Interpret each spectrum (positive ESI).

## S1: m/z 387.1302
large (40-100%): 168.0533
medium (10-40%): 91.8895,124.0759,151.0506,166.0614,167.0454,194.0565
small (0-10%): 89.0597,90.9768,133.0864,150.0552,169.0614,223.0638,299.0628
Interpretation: Tentatively COc1ccc(N=NC(C(C)=O)C(=O)Nc2ccccc2OC)c([N+](=O)[O-])c1 or a related isomer (C18H18N4O6, [M+H]+). RT 352 s.
Fragment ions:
89.0597 C4H9O2+
124.0759 C7H10NO+
133.0864 C6H13O3+
150.0552 C8H8NO2+
151.0506 C7H7N2O2+
166.0614 C7H8N3O2+
167.0454 C7H7N2O3+
168.0533 C7H8N2O3+•
169.0614 C7H9N2O3+
194.0565 C8H8N3O3+
Possible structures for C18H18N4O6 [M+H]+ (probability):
COc1ccc(N=NC(C(C)=O)C(=O)Nc2ccccc2OC)c([N+](=O)[O-])c1 (0.33)
COc1cc([N+](=O)[O-])ccc1N=NC(C(C)=O)C(=O)Nc1ccccc1OC (0.23)
something else (0.44)

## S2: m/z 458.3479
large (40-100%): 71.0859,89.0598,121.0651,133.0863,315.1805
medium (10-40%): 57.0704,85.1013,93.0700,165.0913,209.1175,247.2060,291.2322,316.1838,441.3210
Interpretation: Tentatively CCCCCCCCCc1ccc(OCCOCCOCCOCCOCCO)cc1 or a related isomer (C25H44O6, [M+NH4]+). Likely class: Benzene and substituted derivatives. RT 352 s.
Fragment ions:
57.0704 C4H9+
71.0859 C5H11+
85.1013 C6H13+
93.0700 C7H9+
121.0651 C8H9O+
165.0913 C10H13O2+
209.1175 C12H17O3+
247.2060 C17H27O+
315.1805 C16H27O6+
441.3210 C25H45O6+
Possible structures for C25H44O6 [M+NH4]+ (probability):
CCCCCCC(C)(C)c1ccc(OCCOCCOCCOCCOCCO)cc1 (0.28)
CCCCCCCCCc1ccc(OCCOCCOCCOCCOCCO)cc1 (0.14)
something else (0.58)

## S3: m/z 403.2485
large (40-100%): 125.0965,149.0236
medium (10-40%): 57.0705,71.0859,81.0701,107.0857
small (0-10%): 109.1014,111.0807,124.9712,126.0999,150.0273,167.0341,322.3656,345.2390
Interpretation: Ion C24H35O5+, likely [M+H]+ of C24H34O5; structure open. Likely class: Benzene and substituted derivatives. RT 354 s.
Fragment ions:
57.0705 C4H9+
71.0859 C5H11+
81.0701 C6H9+
107.0857 C8H11+
125.0965 C8H13O+
149.0236 C8H5O3+
167.0341 C8H7O4+

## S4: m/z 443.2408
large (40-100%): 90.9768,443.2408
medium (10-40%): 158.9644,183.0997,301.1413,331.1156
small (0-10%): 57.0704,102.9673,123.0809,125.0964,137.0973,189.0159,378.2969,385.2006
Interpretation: Ion C24H36NaO6+, likely [M+Na]+ of C24H36O6; structure open. RT 355 s.

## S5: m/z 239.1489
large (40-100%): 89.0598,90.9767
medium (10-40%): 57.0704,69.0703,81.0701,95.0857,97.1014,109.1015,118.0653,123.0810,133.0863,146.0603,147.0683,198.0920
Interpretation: Ion formula probably C10H23O6+. Possibly formed in the source. RT 357 s.
Fragment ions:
57.0704 C4H9+
69.0703 C5H9+
81.0701 C6H9+
89.0598 C4H9O2+
95.0857 C7H11+
97.1014 C7H13+
109.1015 C8H13+
123.0810 C8H11O+
133.0863 C6H13O3+

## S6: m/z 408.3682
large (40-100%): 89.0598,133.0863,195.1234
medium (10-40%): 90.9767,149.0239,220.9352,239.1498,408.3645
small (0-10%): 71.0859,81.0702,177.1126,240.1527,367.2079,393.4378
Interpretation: Small ions: 133.0863 C6H13O3+, 89.0598 C4H9O2+, 81.0702 C6H9+, 71.0859 C5H11+. Formula: undetermined. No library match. RT 358 s.

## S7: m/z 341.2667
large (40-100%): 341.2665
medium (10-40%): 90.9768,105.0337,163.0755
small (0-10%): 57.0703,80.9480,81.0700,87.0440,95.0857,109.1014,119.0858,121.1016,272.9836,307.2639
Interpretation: Ion formula C18H38NaO4+; adduct and structure open. Another ion of the same compound would help confirm this. RT 359 s.

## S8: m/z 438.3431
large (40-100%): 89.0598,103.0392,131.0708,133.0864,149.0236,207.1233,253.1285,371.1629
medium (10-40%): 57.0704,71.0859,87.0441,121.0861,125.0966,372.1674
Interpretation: Ion formula probably C22H48NO7+. RT 359 s.
Fragment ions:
57.0704 C4H9+
71.0859 C5H11+
87.0441 C4H7O2+
89.0598 C4H9O2+
103.0392 C4H7O3+
121.0861 C5H13O3+
125.0966 C8H13O+
131.0708 C6H11O3+
133.0864 C6H13O3+
207.1233 C9H19O5+
253.1285 C10H21O7+
Possible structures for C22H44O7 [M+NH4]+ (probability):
3,6,9,12,15-Pentaoxaheptacosanoicacid, CCCCCCCCCCCCOCCOCCOCCOCCOCC(=O)O (0.17)
CCCCCCCCCCCCOC(=O)COCCOCCOCCOCCO (in silico) (0.07)
something else (0.76)

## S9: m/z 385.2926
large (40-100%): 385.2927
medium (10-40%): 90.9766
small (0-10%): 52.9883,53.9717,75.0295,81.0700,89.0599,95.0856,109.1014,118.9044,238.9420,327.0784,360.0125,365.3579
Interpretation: Ion formula C20H42NaO5+; adduct and structure open. Another ion of the same compound would help confirm this. RT 361 s.

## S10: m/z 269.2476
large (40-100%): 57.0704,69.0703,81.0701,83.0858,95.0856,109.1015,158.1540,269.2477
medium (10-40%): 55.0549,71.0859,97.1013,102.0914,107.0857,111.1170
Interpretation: Ion formula C17H33O2+; adduct and structure open. RT 362 s.
Fragment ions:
55.0549 C4H7+
57.0704 C4H9+
69.0703 C5H9+
71.0859 C5H11+
81.0701 C6H9+
83.0858 C6H11+
95.0856 C7H11+
97.1013 C7H13+
107.0857 C8H11+
109.1015 C8H13+
111.1170 C8H15+
269.2477 C17H33O2+ (precursor)

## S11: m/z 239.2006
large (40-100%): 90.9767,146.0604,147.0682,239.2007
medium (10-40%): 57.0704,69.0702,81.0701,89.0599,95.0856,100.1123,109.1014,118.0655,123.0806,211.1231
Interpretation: Ion formula probably C15H27O2+. RT 365 s.

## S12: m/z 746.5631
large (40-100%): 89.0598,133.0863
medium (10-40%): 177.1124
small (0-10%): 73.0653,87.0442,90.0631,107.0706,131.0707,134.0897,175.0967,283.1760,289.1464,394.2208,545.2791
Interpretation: Ion C37H80NO13+, likely [M+NH4]+ of C37H76O13; structure open. Likely class: Organooxygen compounds. RT 366 s.
Fragment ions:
87.0442 C4H7O2+
89.0598 C4H9O2+
133.0863 C6H13O3+
177.1124 C8H17O4+
Possible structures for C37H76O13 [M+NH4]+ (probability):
CCCCCCCCCCCCCOCCOCCOCCOCCOCCOCCOCCOCCOCCOCCOCCOCCO (0.46)
CC(C)CCCCCCCCCCOCCOCCOCCOCCOCCOCCOCCOCCOCCOCCOCCOCCO (0.04)
something else (0.50)

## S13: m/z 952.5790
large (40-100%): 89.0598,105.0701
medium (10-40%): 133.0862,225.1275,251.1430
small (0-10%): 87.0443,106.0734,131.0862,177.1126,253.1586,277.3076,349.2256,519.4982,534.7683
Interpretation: Small ions: 133.0862 C6H13O3+, 131.0862 C10H11+, 105.0701 C8H9+, 89.0598 C4H9O2+, 87.0443 C4H7O2+. Formula: undetermined. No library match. RT 367 s.

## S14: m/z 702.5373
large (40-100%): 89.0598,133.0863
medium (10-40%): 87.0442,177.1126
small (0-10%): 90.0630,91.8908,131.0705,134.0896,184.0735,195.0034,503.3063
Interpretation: Ion formula probably C35H76NO12+. RT 368 s.
Fragment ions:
87.0442 C4H7O2+
89.0598 C4H9O2+
133.0863 C6H13O3+
177.1126 C8H17O4+
Possible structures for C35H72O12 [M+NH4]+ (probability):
CCCCCCCCCCCCCOCCOCCOCCOCCOCCOCCOCCOCCOCCOCCOCCO (0.41)
something else (0.59)

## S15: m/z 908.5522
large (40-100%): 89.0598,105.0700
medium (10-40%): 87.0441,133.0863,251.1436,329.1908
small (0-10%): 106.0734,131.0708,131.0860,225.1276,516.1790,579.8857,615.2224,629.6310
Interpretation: Small ions: 133.0863 C6H13O3+, 131.0860 C10H11+, 131.0708 C6H11O3+, 105.0700 C8H9+, 89.0598 C4H9O2+, 87.0441 C4H7O2+. Formula: undetermined. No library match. RT 368 s.

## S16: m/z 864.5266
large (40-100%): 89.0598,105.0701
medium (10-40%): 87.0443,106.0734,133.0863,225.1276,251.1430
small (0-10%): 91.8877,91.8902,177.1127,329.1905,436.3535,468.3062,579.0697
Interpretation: Small ions: 133.0863 C6H13O3+, 105.0701 C8H9+, 89.0598 C4H9O2+, 87.0443 C4H7O2+. Formula: undetermined. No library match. RT 370 s.

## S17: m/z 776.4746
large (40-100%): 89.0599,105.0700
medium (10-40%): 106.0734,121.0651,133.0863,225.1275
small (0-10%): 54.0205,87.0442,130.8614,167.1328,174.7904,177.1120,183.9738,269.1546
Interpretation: Small ions: 133.0863 C6H13O3+, 121.0651 C8H9O+, 105.0700 C8H9+, 89.0599 C4H9O2+, 87.0442 C4H7O2+. Formula: undetermined. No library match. RT 373 s.

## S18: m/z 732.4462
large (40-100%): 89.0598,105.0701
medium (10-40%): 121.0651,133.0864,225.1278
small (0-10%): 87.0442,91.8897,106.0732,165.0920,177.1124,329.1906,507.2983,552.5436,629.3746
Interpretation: Small ions: 133.0864 C6H13O3+, 121.0651 C8H9O+, 105.0701 C8H9+, 89.0598 C4H9O2+, 87.0442 C4H7O2+. Formula: undetermined. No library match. RT 374 s.

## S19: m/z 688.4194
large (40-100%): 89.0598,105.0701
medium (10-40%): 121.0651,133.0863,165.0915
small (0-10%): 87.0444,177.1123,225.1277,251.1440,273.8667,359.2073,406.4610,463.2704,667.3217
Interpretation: Small ions: 165.0915 C10H13O2+, 133.0863 C6H13O3+, 121.0651 C8H9O+, 105.0701 C8H9+, 89.0598 C4H9O2+, 87.0444 C4H7O2+. Tentative formulas, best first: C35H63NO10P+ 0.40. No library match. RT 375 s.

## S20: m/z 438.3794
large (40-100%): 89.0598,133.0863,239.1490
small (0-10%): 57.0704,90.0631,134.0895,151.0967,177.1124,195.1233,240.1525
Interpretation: Ion C23H52NO6+, likely [M+NH4]+ of C23H48O6; structure open. Likely class: Organooxygen compounds. RT 375 s.
Fragment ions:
151.0967 C6H15O4+
195.1233 C8H19O5+
239.1490 C10H23O6+
Possible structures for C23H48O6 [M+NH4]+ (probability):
2-[2-[2-[2-(2-tridecoxyethoxy)ethoxy]ethoxy]ethoxy]ethanol, CCCCCCCCCCCCCOCCOCCOCCOCCOCCO (0.20)
CCCCCCCCCCCC(C)OCCOCCOCCOCCOCCO (in silico) (0.11)
something else (0.69)

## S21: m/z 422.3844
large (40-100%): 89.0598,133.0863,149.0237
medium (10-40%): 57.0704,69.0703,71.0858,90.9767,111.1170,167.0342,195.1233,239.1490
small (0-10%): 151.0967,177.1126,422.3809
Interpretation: Ion formula probably C23H52NO5+. RT 378 s.
Fragment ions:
57.0704 C4H9+
69.0703 C5H9+
71.0858 C5H11+
111.1170 C8H15+
151.0967 C6H15O4+
195.1233 C8H19O5+
422.3809 C23H52NO5+ (precursor)

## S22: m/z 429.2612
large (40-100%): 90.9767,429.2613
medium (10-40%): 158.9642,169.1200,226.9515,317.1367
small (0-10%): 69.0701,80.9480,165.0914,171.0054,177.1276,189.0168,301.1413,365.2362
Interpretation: Ion C24H38NaO5+, likely [M+Na]+ of C24H38O5; structure open. RT 380 s.

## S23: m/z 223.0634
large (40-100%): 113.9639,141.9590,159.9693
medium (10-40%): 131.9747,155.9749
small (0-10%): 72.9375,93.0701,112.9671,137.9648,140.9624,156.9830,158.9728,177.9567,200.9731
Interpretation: Reads as inorganic or metal-containing ion. RT 382 s.

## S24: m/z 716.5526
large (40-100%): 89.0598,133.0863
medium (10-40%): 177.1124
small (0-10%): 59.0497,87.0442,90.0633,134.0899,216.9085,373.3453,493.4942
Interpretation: Ion C36H78NO12+, likely [M+NH4]+ of C36H74O12; structure open. Likely class: Organooxygen compounds. RT 386 s.
Fragment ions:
87.0442 C4H7O2+
89.0598 C4H9O2+
133.0863 C6H13O3+
177.1124 C8H17O4+
Possible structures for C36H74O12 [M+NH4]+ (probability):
CCCCCCCCCCCCCCOCCOCCOCCOCCOCCOCCOCCOCCOCCOCCOCCO (0.46)
something else (0.54)

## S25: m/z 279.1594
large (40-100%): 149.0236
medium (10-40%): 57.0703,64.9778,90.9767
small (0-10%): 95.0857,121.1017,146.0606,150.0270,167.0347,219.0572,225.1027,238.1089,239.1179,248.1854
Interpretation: Ion C16H23O4+, likely [M+H]+ of C16H22O4; structure open. Likely class: Benzene and substituted derivatives. RT 388 s.
Fragment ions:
57.0703 C4H9+
149.0236 C8H5O3+
Possible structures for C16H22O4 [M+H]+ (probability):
Octyl hydrogen phthalate, CCCCCCCCOC(=O)c1ccccc1C(=O)O (0.18)
Diisobutyl phthalate, CC(C)COC(=O)c1ccccc1C(=O)OCC(C)C (0.06)
MEHP, CCCCC(CC)COC(=O)c1ccccc1C(=O)O (0.04)
Dibutyl phthalate, CCCCOC(=O)c1ccccc1C(=O)OCCCC (0.03)
something else (0.69)

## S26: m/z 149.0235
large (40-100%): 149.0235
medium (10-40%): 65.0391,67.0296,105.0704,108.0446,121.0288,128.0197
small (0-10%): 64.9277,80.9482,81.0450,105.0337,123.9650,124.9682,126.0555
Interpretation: Ion formula C8H5O3+; adduct and structure open. RT 388 s.

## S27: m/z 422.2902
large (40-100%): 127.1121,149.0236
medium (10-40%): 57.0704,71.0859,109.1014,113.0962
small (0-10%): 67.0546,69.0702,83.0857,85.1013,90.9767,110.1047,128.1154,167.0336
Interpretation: Ion C24H40NO5+, likely [M+NH4]+ of C24H36O5; structure open. RT 389 s.
Fragment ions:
57.0704 C4H9+
69.0702 C5H9+
71.0859 C5H11+
83.0857 C6H11+
109.1014 C8H13+
113.0962 C7H13O+
127.1121 C8H15O+
149.0236 C8H5O3+
Possible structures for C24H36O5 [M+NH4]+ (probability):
CCCCC(CC)COC(=O)c1ccccc1C(=O)OCC(CC)CCC(C)=O (in silico) (0.11)
something else (0.89)

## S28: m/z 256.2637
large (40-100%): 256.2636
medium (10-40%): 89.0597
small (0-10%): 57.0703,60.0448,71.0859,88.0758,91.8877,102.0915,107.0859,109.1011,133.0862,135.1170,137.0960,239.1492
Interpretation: Ion C16H34NO+, likely [M+H]+ of C16H33NO; structure open. RT 391 s.
Fragment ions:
57.0703 C4H9+
60.0448 C2H6NO+
71.0859 C5H11+
88.0758 C4H10NO+
102.0915 C5H12NO+
107.0859 C8H11+
109.1011 C8H13+
135.1170 C10H15+
256.2636 C16H34NO+ (precursor)

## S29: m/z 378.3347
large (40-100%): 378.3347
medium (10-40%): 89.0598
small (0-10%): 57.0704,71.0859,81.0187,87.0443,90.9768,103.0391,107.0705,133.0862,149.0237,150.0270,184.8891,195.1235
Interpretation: Ion C22H45NNaO2+, likely [M+Na]+ of C22H45NO2; structure open. Likely class: Fatty Acyls. Another ion of the same compound would help confirm this. RT 392 s.
Fragment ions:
57.0704 C4H9+
71.0859 C5H11+
87.0443 C4H7O2+
378.3347 C22H45NNaO2+ (precursor)

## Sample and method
Acquired on: Q Exactive
This injection: run type: blank
Project: IBD Stool Samples Metabolomics
Keywords: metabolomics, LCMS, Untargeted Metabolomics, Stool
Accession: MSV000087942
